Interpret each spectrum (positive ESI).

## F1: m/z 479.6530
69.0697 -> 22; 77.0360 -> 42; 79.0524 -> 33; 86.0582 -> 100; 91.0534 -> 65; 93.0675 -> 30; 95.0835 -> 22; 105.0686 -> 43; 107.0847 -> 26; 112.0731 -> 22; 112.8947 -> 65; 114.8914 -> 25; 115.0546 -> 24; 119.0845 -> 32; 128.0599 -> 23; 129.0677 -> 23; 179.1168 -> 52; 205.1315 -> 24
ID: By mass alone: 115.0546 C9H7+, 69.0697 C5H9+. Observed at 6.9 min.

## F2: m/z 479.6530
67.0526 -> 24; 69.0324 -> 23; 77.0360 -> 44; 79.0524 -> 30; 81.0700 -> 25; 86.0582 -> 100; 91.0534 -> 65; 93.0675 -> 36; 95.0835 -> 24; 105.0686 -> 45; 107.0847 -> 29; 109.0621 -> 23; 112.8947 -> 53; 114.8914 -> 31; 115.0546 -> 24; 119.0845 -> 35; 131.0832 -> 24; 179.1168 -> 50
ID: By mass alone: 115.0546 C9H7+, 81.0700 C6H9+. Observed at 6.9 min.

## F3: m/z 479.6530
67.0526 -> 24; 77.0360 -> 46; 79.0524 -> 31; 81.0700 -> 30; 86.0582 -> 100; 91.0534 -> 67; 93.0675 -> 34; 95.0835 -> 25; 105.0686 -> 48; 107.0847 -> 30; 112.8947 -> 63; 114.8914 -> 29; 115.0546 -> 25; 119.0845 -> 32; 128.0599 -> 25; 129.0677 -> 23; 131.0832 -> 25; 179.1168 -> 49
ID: By mass alone: 115.0546 C9H7+, 81.0700 C6H9+. Observed at 6.9 min.

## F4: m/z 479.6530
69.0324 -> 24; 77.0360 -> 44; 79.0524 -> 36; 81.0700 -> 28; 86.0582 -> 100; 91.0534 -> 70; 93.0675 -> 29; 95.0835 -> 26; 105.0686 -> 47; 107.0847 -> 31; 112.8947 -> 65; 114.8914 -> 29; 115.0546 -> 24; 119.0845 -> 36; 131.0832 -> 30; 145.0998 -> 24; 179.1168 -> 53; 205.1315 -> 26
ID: By mass alone: 115.0546 C9H7+, 81.0700 C6H9+. Observed at 6.9 min.

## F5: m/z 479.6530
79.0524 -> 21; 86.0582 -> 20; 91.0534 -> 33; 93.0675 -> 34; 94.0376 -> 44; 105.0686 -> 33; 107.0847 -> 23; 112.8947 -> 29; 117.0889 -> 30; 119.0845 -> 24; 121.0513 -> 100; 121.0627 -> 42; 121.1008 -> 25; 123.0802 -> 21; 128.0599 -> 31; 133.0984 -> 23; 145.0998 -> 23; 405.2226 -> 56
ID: By mass alone: 123.0802 C8H11O+, 121.0513 C5H5N4+. Observed at 6.9 min.

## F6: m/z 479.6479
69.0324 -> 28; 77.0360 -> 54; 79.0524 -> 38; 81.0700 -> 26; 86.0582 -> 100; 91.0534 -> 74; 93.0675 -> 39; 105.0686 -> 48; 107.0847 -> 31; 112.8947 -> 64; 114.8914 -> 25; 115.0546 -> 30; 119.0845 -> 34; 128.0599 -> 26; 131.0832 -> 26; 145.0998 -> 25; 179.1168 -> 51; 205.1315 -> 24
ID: By mass alone: 115.0546 C9H7+, 81.0700 C6H9+. Observed at 6.9 min.

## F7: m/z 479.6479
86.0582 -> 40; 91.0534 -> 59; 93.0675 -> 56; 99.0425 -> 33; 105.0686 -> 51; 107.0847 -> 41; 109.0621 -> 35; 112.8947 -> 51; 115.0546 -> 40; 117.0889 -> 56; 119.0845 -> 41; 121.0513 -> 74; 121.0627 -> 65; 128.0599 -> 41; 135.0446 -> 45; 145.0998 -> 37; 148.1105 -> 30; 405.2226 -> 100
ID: By mass alone: 121.0513 C5H5N4+, 115.0546 C9H7+. Observed at 6.9 min.

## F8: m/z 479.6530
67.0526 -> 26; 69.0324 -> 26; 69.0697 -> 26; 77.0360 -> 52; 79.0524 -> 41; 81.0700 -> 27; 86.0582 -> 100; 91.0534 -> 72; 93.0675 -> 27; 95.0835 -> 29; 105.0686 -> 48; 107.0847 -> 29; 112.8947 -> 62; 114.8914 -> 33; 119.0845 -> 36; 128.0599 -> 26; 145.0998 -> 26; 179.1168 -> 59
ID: By mass alone: 81.0700 C6H9+, 69.0697 C5H9+. Observed at 6.9 min.

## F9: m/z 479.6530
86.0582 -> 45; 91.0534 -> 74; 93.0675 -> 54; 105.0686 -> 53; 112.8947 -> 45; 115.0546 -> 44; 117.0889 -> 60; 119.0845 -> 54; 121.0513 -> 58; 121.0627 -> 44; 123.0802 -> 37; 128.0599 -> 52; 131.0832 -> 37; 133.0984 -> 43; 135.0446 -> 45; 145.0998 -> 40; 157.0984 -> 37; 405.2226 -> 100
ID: By mass alone: 123.0802 C8H11O+, 121.0513 C5H5N4+, 115.0546 C9H7+. Observed at 6.9 min.

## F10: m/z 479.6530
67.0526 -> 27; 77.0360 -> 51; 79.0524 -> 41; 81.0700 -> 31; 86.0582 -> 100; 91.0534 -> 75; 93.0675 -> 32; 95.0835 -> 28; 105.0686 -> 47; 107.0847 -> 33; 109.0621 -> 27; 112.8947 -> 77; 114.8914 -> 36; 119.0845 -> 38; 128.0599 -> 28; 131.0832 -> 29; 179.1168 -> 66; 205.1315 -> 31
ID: By mass alone: 81.0700 C6H9+. Observed at 6.9 min.

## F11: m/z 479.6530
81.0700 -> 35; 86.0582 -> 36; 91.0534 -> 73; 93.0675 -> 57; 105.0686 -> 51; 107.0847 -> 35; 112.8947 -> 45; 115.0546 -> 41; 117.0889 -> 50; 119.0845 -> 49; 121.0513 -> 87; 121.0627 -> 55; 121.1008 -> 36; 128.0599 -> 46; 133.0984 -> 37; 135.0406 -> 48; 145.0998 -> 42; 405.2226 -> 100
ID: By mass alone: 121.0513 C5H5N4+, 115.0546 C9H7+, 81.0700 C6H9+. Observed at 6.9 min.

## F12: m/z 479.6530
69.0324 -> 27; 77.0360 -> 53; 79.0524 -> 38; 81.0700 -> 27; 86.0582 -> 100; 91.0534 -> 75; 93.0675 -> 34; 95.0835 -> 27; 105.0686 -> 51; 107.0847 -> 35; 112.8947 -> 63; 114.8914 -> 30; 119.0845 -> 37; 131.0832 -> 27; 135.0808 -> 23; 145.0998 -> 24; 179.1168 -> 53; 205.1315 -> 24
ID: By mass alone: 135.0808 C9H11O+, 81.0700 C6H9+. Observed at 6.9 min.

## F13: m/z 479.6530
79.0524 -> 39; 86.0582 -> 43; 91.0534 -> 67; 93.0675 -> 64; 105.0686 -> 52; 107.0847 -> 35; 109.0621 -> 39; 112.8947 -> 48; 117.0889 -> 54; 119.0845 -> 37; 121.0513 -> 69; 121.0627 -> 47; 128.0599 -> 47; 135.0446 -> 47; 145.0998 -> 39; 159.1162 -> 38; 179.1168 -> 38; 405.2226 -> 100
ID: By mass alone: 121.0513 C5H5N4+. Observed at 6.9 min.

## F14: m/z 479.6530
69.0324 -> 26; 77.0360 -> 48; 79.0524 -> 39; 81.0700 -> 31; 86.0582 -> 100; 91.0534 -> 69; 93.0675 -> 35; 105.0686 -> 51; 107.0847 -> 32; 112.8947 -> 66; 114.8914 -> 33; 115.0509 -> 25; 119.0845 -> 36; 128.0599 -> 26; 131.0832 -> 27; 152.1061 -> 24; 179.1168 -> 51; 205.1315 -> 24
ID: By mass alone: 81.0700 C6H9+. Observed at 6.9 min.

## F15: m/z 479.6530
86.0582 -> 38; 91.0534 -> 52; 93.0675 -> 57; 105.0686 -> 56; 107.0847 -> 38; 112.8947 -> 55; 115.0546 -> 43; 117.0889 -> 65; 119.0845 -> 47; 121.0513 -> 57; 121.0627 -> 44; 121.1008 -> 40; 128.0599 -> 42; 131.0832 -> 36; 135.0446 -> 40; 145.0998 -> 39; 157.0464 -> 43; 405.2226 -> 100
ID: By mass alone: 121.0513 C5H5N4+, 115.0546 C9H7+. Observed at 7.0 min.

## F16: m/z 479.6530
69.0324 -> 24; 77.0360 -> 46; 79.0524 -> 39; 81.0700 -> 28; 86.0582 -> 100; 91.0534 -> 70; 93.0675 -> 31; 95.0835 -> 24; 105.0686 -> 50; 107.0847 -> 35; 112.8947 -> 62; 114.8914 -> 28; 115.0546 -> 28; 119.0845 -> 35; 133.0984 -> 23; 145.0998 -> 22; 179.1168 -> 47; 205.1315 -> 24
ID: By mass alone: 115.0546 C9H7+, 81.0700 C6H9+. Observed at 7.0 min.

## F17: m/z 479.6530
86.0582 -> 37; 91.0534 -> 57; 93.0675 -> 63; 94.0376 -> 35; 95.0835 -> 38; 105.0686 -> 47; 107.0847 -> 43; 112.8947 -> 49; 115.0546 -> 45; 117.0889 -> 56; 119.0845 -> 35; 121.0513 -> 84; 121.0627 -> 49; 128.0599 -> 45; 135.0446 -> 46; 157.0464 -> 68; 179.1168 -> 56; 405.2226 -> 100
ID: By mass alone: 121.0513 C5H5N4+, 115.0546 C9H7+. Observed at 7.0 min.

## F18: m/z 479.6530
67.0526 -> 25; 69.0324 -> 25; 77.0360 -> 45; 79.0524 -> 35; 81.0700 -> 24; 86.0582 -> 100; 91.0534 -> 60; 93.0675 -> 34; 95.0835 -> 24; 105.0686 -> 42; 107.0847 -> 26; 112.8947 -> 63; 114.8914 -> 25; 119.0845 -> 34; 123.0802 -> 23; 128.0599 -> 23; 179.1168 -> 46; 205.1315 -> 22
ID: By mass alone: 123.0802 C8H11O+, 81.0700 C6H9+. Observed at 7.0 min.

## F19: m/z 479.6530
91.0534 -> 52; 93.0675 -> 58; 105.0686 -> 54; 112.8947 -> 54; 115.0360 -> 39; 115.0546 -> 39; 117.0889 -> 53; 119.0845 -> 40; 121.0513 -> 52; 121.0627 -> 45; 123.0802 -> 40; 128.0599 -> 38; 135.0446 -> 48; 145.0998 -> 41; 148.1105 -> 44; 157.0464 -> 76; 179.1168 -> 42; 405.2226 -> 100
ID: By mass alone: 123.0802 C8H11O+, 121.0513 C5H5N4+, 115.0546 C9H7+. Observed at 7.0 min.

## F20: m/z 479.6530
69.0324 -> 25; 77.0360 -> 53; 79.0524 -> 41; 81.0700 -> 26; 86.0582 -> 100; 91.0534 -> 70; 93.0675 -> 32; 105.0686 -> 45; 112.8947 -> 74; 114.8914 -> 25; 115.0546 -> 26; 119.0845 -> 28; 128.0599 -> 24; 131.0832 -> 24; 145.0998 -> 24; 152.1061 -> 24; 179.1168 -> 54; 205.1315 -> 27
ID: By mass alone: 115.0546 C9H7+, 81.0700 C6H9+. Observed at 7.0 min.

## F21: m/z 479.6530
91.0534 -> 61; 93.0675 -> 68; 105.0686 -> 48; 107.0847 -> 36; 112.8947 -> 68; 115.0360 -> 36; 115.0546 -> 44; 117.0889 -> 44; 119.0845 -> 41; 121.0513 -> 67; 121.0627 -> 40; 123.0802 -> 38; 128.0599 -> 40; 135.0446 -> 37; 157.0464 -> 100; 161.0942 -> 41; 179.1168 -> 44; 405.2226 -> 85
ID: By mass alone: 123.0802 C8H11O+, 121.0513 C5H5N4+, 115.0546 C9H7+. Observed at 7.0 min.

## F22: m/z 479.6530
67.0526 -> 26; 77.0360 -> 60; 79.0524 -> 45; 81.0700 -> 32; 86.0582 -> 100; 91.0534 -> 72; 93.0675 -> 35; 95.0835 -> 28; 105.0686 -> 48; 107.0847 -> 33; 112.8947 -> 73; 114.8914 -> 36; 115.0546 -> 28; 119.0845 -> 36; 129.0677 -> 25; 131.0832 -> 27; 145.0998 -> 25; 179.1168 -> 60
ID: By mass alone: 115.0546 C9H7+, 81.0700 C6H9+. Observed at 7.0 min.

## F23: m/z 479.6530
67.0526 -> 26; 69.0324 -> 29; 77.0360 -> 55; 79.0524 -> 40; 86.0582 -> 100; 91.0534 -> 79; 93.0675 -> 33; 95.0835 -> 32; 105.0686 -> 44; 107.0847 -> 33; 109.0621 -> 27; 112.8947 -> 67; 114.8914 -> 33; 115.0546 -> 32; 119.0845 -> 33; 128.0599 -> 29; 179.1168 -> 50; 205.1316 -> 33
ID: By mass alone: 115.0546 C9H7+. Observed at 7.0 min.

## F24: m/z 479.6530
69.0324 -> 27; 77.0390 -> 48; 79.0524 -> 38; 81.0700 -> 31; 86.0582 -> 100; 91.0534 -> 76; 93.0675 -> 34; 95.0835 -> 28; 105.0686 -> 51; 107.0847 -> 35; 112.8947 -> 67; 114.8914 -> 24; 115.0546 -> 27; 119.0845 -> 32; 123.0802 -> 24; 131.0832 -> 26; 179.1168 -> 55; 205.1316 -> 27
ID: By mass alone: 123.0802 C8H11O+, 115.0546 C9H7+, 81.0700 C6H9+, 77.0390 C6H5+. Observed at 7.0 min.

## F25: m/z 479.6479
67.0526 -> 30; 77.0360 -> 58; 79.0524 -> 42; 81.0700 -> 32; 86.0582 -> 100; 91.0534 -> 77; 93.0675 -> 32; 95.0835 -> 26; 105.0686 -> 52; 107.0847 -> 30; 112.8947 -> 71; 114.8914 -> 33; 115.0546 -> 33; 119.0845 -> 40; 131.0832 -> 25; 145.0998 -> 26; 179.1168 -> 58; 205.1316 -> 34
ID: By mass alone: 115.0546 C9H7+, 81.0700 C6H9+. Observed at 7.0 min.

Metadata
Study organism: Water
Material: drinking water passive sampler extract
Method: in-house method, reversed-phase LC-HRMS
Keywords: Network
MassIVE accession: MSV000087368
